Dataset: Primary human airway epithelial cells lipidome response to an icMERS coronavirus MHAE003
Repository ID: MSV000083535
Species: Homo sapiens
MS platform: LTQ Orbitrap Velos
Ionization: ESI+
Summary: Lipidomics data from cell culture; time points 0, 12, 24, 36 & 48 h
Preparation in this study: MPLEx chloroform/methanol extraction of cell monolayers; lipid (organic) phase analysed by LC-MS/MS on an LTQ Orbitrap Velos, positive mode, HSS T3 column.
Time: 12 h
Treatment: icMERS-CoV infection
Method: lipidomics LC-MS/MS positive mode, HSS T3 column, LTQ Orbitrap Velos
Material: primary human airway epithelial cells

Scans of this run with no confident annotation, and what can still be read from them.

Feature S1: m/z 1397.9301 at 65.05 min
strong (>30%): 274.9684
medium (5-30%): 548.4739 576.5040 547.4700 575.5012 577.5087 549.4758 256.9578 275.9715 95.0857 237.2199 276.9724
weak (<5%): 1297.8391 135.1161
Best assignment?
Best ion formula, uncertain: C75H138NaO17P2+. The selected precursor is its M+2 isotope peak.

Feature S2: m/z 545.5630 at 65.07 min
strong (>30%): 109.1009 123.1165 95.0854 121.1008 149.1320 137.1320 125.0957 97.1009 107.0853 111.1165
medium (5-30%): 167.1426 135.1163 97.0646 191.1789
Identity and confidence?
Best ion formula, uncertain: C38H73O+. Another ion of the same compound would help confirm this.
Peak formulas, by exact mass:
  191.1789 = C14H23+
  167.1426 = C11H19O+
  149.1320 = C11H17+
  137.1320 = C10H17+
  135.1163 = C10H15+
  125.0957 = C8H13O+
  123.1165 = C9H15+
  121.1008 = C9H13+
  111.1165 = C8H15+
  109.1009 = C8H13+
  107.0853 = C8H11+
  97.1009 = C7H13+
  97.0646 = C6H9O+
  95.0854 = C7H11+

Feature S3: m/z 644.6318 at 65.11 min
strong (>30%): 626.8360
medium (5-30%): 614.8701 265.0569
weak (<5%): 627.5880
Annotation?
The ion is C43H82NO2+. A better scan would help confirm this. Some main peaks are unassigned, so the spectrum may be mixed.

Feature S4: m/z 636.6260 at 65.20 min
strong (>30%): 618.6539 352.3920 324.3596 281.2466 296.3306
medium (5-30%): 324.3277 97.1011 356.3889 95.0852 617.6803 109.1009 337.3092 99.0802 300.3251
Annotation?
Best ion formula, uncertain: C41H82NO3+.
Peak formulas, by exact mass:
  356.3889 = C23H50NO+
  352.3920 = C24H50N+
  337.3092 = C22H41O2+
  324.3596 = C22H46N+
  324.3277 = C21H42NO+
  300.3251 = C19H42NO+
  296.3306 = C20H42N+
  281.2466 = C18H33O2+
  109.1009 = C8H13+
  99.0802 = C6H11O+
  97.1011 = C7H13+
  95.0852 = C7H11+

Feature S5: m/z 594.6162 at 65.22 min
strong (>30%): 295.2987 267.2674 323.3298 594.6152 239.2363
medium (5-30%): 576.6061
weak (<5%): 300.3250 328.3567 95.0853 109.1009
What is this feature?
The ion is C39H80NO2+. A better scan would help confirm this.
Peak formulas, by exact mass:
  594.6152 = precursor
  576.6061 = C39H78NO+ (H2O lost)
  323.3298 = C22H43O+
  295.2987 = C20H39O+
  267.2674 = C18H35O+
  239.2363 = C16H31O+

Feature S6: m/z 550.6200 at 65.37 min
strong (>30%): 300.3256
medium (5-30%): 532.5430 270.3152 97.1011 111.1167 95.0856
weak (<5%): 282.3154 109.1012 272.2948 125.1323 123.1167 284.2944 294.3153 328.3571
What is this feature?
Fragments with one fitting formula: 111.1167 C8H15+, 97.1011 C7H13+, 95.0856 C7H11+.

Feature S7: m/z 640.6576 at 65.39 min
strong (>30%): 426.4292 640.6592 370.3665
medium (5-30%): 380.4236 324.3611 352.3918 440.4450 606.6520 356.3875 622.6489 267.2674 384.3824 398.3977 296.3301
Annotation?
Best ion formula, uncertain: C41H86NO3+.
Peak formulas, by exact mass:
  640.6592 = precursor
  622.6489 = C41H84NO2+ (H2O lost)
  440.4450 = C28H58NO2+
  426.4292 = C27H56NO2+
  398.3977 = C25H52NO2+
  384.3824 = C24H50NO2+
  380.4236 = C26H54N+
  370.3665 = C23H48NO2+
  356.3875 = C23H50NO+
  352.3918 = C24H50N+
  324.3611 = C22H46N+
  296.3301 = C20H42N+
  267.2674 = C18H35O+

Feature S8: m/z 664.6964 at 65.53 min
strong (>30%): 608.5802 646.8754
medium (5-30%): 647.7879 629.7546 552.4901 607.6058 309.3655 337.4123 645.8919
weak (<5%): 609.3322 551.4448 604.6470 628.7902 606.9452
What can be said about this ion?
Likely inorganic or metal-containing ion. A better scan would help confirm this.

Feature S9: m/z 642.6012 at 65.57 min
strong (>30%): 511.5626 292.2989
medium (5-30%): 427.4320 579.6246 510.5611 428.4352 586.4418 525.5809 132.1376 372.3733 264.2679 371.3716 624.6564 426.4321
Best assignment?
Best ion formula, uncertain: C39H80NO5+.

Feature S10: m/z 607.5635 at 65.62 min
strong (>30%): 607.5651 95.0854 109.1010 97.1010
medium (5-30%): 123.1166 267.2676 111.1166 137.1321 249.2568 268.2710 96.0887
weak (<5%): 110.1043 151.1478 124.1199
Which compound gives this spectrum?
The ion is C39H75O4+. Likely class: Glycerolipids.
Peak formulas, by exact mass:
  607.5651 = precursor
  267.2676 = C18H35O+
  249.2568 = C18H33+
  151.1478 = C11H19+
  137.1321 = C10H17+
  123.1166 = C9H15+
  111.1166 = C8H15+
  109.1010 = C8H13+
  97.1010 = C7H13+
  95.0854 = C7H11+

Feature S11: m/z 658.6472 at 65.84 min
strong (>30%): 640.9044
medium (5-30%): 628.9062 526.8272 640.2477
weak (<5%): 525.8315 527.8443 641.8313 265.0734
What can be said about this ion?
The ion is C44H84NO2+. A better scan would help confirm this. Some main peaks are unassigned, so the spectrum may be mixed.

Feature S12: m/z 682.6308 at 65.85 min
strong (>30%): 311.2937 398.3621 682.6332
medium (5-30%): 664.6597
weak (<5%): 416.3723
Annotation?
Likely CCCCCCCCCCCCCCCCCC(=O)OCCN(CCO)CCOC(=O)CCCCCCCCCCCCCCCCC or a close isomer (C42H83NO5, [M+H]+). Likely class: Fatty Acyls.
Peak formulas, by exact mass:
  682.6332 = precursor
  398.3621 = C24H48NO3+
  311.2937 = C20H39O2+
Chance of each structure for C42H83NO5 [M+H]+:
  CCCCCCCCCCCCCCCCCC(=O)OCCN(CCO)CCOC(=O)CCCCCCCCCCCCCCCCC (0.74)
  not listed (0.26)

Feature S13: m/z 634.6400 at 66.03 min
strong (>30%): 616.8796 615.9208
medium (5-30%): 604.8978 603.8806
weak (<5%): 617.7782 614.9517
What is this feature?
Best ion formula, uncertain: C42H82NO2+. The selected precursor is its M+2 isotope peak.

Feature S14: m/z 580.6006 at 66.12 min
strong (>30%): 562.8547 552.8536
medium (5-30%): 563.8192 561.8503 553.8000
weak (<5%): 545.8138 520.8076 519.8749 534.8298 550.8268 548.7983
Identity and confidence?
The ion is C38H78NO2+. A better scan would help confirm this.

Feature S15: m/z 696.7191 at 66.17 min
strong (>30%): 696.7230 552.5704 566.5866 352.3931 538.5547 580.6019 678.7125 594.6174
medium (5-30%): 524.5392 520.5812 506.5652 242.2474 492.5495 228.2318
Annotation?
Likely inorganic or metal-containing ion.

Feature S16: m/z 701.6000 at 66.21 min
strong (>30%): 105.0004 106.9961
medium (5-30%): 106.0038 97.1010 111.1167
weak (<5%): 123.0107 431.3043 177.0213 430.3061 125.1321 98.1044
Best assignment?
Fragments with one fitting formula: 111.1167 C8H15+, 97.1010 C7H13+.

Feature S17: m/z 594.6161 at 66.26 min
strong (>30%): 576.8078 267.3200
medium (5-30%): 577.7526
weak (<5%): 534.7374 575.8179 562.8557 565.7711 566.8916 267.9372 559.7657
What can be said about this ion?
The ion is C39H80NO2+. A better scan would help confirm this.

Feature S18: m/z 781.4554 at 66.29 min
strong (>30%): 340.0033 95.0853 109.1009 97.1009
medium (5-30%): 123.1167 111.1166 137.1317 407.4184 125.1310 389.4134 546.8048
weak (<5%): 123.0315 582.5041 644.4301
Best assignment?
Fragments with one fitting formula: 137.1317 C10H17+, 123.1167 C9H15+, 111.1166 C8H15+, 109.1009 C8H13+, 97.1009 C7H13+, 95.0853 C7H11+.

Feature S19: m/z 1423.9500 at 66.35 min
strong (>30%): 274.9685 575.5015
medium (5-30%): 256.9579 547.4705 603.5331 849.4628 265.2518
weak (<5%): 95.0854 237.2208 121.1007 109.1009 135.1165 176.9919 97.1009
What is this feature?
Tentatively the lipid CL 68:4 (C77H142O17P2, [M+Na]+).
Peak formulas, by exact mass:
  274.9685 = C3H10NaO9P2+
  265.2518 = C18H33O+
  256.9579 = C3H8NaO8P2+
  237.2208 = C16H29O+
  121.1007 = C9H13+
  95.0854 = C7H11+

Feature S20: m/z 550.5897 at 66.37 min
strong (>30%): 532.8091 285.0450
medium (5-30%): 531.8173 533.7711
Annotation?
Best ion formula, uncertain: C37H76NO+.

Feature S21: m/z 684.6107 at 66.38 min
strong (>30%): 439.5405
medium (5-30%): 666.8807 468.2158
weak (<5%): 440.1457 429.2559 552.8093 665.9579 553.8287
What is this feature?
The ion is C41H82NO6+. A better scan would help confirm this.

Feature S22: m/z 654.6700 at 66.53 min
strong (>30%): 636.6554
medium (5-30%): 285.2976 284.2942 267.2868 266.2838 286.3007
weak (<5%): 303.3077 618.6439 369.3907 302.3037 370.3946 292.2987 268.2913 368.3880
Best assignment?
Likely inorganic or metal-containing ion. A better scan would help confirm this.

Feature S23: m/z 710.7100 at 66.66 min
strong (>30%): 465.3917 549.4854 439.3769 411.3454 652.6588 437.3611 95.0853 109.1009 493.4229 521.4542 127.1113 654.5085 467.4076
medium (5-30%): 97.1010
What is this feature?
Fragments with one fitting formula: 109.1009 C8H13+, 97.1010 C7H13+, 95.0853 C7H11+.

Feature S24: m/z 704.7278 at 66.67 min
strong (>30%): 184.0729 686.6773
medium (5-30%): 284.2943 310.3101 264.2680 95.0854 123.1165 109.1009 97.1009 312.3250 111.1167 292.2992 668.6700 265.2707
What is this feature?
Fragments with one fitting formula: 123.1165 C9H15+, 111.1167 C8H15+, 109.1009 C8H13+, 97.1009 C7H13+, 95.0854 C7H11+.

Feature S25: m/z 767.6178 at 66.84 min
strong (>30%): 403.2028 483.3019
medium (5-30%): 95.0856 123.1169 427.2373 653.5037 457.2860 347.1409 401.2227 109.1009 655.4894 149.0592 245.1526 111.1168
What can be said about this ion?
Fragments with one fitting formula: 123.1169 C9H15+, 111.1168 C8H15+, 109.1009 C8H13+, 95.0856 C7H11+.

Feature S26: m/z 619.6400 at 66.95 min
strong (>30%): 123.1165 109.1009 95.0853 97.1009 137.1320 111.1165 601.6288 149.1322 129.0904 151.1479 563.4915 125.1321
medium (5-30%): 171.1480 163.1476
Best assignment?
Likely formula C42H82O2 ([M+H]+, ion C42H83O2+).
Peak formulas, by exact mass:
  601.6288 = C42H81O+ (H2O lost)
  163.1476 = C12H19+
  151.1479 = C11H19+
  149.1322 = C11H17+
  137.1320 = C10H17+
  129.0904 = C7H13O2+
  125.1321 = C9H17+
  123.1165 = C9H15+
  111.1165 = C8H15+
  109.1009 = C8H13+
  97.1009 = C7H13+
  95.0853 = C7H11+

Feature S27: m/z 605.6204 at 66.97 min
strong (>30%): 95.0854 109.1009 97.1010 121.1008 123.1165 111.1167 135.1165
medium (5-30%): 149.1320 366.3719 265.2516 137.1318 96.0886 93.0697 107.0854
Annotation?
Best ion formula, uncertain: C41H81O2+. Another ion of the same compound would help confirm this.
Peak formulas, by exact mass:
  265.2516 = C18H33O+
  149.1320 = C11H17+
  137.1318 = C10H17+
  135.1165 = C10H15+
  123.1165 = C9H15+
  121.1008 = C9H13+
  111.1167 = C8H15+
  109.1009 = C8H13+
  107.0854 = C8H11+
  97.1010 = C7H13+
  95.0854 = C7H11+
  93.0697 = C7H9+

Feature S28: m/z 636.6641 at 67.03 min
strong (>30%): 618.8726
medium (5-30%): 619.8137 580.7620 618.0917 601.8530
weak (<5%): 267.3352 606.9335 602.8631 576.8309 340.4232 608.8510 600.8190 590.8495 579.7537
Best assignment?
The ion is C42H86NO2+. A better scan would help confirm this.

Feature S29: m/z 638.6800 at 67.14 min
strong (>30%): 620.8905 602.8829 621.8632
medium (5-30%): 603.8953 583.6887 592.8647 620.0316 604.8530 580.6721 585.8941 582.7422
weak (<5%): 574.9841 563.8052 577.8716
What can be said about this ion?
Best ion formula, uncertain: C42H88NO2+. A better scan would help confirm this.
